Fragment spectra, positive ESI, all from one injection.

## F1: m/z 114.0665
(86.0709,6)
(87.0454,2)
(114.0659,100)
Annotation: Tentative composition C4H8N3O+. Another ion of the same compound would help confirm this. (p = 0.84). It comes off at 0.3 min.
Assigned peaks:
86.0709 C3H8N3+
114.0659 C4H8N3O+ (precursor)

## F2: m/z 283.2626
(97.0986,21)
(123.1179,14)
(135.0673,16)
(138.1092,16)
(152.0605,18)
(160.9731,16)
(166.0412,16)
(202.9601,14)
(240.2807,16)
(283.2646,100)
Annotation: Tentative composition C18H35O2+. This scan alone may not settle the call. Much of the strong signal is not assigned to this ion. It comes off at 0.8 min.

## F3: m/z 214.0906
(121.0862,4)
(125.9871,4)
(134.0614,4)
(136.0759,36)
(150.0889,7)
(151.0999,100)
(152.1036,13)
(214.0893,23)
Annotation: Ion C10H16NO2S+, likely [M+H]+ of C10H15NO2S; structure open. This scan alone may not settle the call. (p = 0.89). It comes off at 1.4 min.
Candidates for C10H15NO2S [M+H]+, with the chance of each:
4-methoxy-3,5-dimethyl-2-(methylsulfinylmethyl)pyridine, COc1c(C)cnc(CS(C)=O)c1C 0.41
not listed 0.59
Assigned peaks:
136.0759 C8H10NO+
151.0999 C9H13NO+•
214.0893 C10H16NO2S+ (precursor)

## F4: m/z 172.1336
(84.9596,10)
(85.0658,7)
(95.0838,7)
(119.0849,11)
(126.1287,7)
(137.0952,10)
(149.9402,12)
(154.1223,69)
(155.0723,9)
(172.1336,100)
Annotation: [M+H]+ of C9H17NO2; best candidate, uncertain: gabapentin, NCC1(CC(=O)O)CCCCC1. (p = 0.56). It comes off at 1.5 min.
Candidates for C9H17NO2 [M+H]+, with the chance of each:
gabapentin, NCC1(CC(=O)O)CCCCC1 0.56
not listed 0.44
Assigned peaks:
85.0658 C5H9O+
119.0849 C9H11+
126.1287 C8H16N+
154.1223 C9H16NO+
172.1336 C9H18NO2+ (precursor)

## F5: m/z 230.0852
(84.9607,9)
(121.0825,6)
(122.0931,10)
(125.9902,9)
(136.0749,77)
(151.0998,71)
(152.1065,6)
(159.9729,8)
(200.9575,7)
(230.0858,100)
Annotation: Tentative composition C10H16NO3S+. It comes off at 1.8 min.

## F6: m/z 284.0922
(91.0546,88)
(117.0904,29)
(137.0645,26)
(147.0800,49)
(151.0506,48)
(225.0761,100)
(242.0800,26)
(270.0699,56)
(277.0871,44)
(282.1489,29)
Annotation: By mass alone: 91.0546 C7H7+. No formula scored well. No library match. It comes off at 1.8 min.

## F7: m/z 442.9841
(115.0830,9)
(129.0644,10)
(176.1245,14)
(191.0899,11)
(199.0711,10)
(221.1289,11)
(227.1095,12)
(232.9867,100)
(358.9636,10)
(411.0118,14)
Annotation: Formula candidates: C10H13N4O10P2S+ (score 0.15, explains 63%). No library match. It comes off at 2.0 min.

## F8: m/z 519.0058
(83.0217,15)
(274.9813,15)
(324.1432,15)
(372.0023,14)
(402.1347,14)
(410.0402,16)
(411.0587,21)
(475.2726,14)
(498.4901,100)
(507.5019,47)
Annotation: No formula scored well. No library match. It comes off at 2.1 min.

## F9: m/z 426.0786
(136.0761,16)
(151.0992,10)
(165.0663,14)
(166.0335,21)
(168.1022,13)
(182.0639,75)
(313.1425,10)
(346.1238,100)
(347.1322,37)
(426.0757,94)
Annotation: By mass alone: 136.0761 C8H10NO+. No formula scored well. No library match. It comes off at 2.3 min.

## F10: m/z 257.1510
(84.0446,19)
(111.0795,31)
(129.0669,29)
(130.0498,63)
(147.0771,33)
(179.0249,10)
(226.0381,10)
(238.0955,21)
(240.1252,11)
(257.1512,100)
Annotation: Tentative composition C12H21N2O4+. It comes off at 2.3 min.

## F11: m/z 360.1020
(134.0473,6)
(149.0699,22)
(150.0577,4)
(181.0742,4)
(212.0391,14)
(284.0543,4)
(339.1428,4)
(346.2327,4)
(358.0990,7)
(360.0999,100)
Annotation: Tentative composition C17H18N3O4S+. It comes off at 2.3 min.

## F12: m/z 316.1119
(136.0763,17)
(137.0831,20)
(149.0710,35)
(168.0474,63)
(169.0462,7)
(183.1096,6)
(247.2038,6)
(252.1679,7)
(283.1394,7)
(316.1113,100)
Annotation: Tentatively Omeprazole 4-desmethylthioether, COc1ccc2nc(SCc3[nH]cc(C)c(=O)c3C)[nH]c2c1 or a related isomer (C16H17N3O2S, [M+H]+). (p = 0.58). It comes off at 2.4 min.
Candidates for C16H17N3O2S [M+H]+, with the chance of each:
Omeprazole 4-desmethylthioether, COc1ccc2nc(SCc3[nH]cc(C)c(=O)c3C)[nH]c2c1 0.45
COc1ccc2nc(SCc3ncc(CO)cc3C)[nH]c2c1 (in silico) 0.05
not listed 0.50
Assigned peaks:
136.0763 C8H10NO+
137.0831 C8H11NO+•
149.0710 C8H9N2O+
168.0474 C8H10NOS+
316.1113 C16H18N3O2S+ (precursor)

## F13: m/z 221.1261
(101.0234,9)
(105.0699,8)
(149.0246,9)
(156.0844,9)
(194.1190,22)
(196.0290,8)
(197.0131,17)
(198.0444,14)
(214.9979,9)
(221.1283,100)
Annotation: No formula scored well. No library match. It comes off at 2.4 min.

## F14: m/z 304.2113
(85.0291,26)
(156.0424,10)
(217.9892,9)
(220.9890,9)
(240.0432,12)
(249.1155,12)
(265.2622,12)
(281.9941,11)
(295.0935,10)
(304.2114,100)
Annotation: Tentative composition C15H30NO5+. This scan alone may not settle the call. It comes off at 2.5 min.

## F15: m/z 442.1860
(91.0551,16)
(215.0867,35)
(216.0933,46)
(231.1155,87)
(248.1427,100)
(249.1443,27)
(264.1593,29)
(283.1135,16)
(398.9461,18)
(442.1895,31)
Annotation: Tentative composition C24H28NO7+. (p = 0.81). It comes off at 2.6 min.
Assigned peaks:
91.0551 C7H7+
215.0867 C17H11+
216.0933 C17H12+•
248.1427 C18H18N+
264.1593 C15H22NO3+
283.1135 C21H15O+
442.1895 C24H28NO7+ (precursor)

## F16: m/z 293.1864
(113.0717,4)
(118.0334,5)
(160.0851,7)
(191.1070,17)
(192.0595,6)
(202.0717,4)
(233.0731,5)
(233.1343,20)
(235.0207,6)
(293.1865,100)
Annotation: Tentative composition C16H25N2O3+. It comes off at 2.7 min.

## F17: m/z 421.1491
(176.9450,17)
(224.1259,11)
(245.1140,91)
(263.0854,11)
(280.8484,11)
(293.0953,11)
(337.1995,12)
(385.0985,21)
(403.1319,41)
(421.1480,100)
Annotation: Tentative composition C19H26NaO9+. This scan alone may not settle the call. It comes off at 2.7 min.

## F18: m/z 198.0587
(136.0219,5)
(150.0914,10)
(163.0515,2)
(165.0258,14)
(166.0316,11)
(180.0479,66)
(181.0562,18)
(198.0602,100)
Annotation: Losses from the precursor: H2O to 180.0479, CH4O to 166.0316. Formula candidates: C9H12NO2S+ (score 0.91, explains 60%). If right, neutral C9H11NO2S, [M+H]+. Assuming C9H12NO2S+: fragment formulas: 180.0479 C9H10NOS+, 166.0316 C8H8NOS+, 150.0914 C9H12NO+, 136.0219 C7H6NS+. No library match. It comes off at 2.8 min.

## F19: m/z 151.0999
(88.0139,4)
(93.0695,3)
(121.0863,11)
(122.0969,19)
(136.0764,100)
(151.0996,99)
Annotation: By mass alone: 136.0764 C8H10NO+, 122.0969 C8H12N+. No formula scored well. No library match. It comes off at 2.8 min.

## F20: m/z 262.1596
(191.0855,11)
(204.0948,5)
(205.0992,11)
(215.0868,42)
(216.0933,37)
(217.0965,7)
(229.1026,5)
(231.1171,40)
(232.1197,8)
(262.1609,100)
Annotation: Composition C19H20N+; not identified further. This scan alone may not settle the call. (p = 0.96). It comes off at 2.9 min.
Assigned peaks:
191.0855 C15H11+
216.0933 C17H12+•
231.1171 C18H15+
262.1609 C19H20N+ (precursor)

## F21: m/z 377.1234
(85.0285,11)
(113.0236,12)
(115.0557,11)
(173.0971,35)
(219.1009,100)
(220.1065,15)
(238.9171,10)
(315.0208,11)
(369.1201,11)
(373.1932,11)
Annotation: Tentative composition C19H21O8+. (p = 0.80). It comes off at 2.9 min.
Assigned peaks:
85.0285 C4H5O2+
113.0236 C5H5O3+
173.0971 C12H13O+
219.1009 C13H15O3+

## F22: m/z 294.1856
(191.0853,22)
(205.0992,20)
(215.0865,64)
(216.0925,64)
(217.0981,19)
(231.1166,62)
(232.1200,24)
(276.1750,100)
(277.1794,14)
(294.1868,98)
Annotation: Ion C20H24NO+, likely [M+H]+ of C20H23NO; structure open. It comes off at 2.9 min.

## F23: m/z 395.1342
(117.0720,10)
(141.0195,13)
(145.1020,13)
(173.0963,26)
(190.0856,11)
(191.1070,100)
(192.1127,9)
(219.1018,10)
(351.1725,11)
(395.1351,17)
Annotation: Composition C19H23O9+; not identified further. This scan alone may not settle the call. (p = 0.98). It comes off at 2.9 min.
Candidates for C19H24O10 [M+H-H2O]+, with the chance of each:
CC(Cc1ccc(C(C)C(=O)OC2OC(C(=O)O)C(O)C(O)C2O)cc1)C(=O)O 0.15
not listed 0.85
Assigned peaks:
141.0195 C6H5O4+
145.1020 C11H13+
173.0963 C12H13O+
191.1070 C12H15O2+
219.1018 C13H15O3+

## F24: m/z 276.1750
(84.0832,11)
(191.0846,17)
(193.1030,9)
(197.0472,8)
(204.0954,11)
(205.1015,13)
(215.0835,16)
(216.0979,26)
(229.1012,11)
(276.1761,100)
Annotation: Composition C20H22N+; not identified further. It comes off at 2.9 min.

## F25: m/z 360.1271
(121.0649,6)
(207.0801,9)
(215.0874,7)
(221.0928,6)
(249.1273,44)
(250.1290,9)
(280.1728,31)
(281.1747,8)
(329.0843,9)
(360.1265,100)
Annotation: Tentative composition C19H22NO4S+. It comes off at 2.9 min.

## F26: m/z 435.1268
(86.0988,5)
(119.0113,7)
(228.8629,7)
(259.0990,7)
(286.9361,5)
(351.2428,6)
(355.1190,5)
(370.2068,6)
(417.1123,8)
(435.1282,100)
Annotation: Tentative composition C19H24NaO10+. This scan alone may not settle the call. It comes off at 3.0 min.

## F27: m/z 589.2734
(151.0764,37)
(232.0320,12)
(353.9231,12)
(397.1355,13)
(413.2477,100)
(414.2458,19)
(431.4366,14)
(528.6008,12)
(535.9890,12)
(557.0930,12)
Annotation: By mass alone: 151.0764 C9H11O2+. No formula scored well. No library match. It comes off at 3.0 min.

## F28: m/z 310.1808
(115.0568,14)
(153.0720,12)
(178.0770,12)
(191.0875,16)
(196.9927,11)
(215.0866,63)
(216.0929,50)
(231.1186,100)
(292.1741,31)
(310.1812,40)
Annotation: Composition C20H24NO2+; not identified further. It comes off at 3.0 min.

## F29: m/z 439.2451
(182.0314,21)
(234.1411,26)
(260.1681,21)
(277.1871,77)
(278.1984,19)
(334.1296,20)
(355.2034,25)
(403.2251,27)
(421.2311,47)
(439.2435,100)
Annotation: Losses from the precursor: 2 H2O to 403.2251. No formula scored well. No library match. It comes off at 3.1 min.

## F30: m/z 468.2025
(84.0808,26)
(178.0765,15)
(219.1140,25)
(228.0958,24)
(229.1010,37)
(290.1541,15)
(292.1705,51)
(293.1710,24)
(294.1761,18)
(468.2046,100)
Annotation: Losses from the precursor: C6H8O6 to 292.1705. By mass alone: 84.0808 C5H10N+. No formula scored well. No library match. It comes off at 3.1 min.

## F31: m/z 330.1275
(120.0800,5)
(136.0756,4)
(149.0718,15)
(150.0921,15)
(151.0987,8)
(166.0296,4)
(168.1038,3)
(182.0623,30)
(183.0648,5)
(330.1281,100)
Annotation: Composition C17H20N3O2S+; not identified further. Class: Benzimidazoles. This scan alone may not settle the call. (p = 0.98). It comes off at 3.1 min.
Assigned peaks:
120.0800 C8H10N+
136.0756 C8H10NO+
149.0718 C8H9N2O+
150.0921 C9H12NO+
151.0987 C9H13NO+•
330.1281 C17H20N3O2S+ (precursor)

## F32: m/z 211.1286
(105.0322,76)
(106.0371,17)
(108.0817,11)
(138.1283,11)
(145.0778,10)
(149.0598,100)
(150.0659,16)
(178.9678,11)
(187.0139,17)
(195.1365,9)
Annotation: By mass alone: 138.1283 C9H16N+, 108.0817 C7H10N+. No formula scored well. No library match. It comes off at 3.1 min.

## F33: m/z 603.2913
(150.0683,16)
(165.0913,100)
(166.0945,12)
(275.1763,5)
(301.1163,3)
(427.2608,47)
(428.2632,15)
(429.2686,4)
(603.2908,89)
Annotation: Losses from the precursor: C6H8O6 to 427.2608. Formula candidates: C31H43N2O10+ (score 0.19, explains 95%). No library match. It comes off at 3.2 min.

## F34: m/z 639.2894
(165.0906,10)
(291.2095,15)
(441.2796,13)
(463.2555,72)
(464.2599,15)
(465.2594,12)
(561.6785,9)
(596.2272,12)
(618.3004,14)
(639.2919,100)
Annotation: Ion C32H44N2NaO10+, likely [M+Na]+ of C32H44N2O10; structure open. Another ion of the same compound would help confirm this. (p = 0.74). It comes off at 3.3 min.
Assigned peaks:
165.0906 C10H13O2+
639.2919 C32H44N2NaO10+ (precursor)

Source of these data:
Sample origin: Homo sapiens
Mass spectrometer: maXis 4G
Preparation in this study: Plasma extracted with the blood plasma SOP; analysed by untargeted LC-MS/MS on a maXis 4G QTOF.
Material: blood plasma
Clinical group: liver cirrhosis
Project: Nobel twin study blood plasma
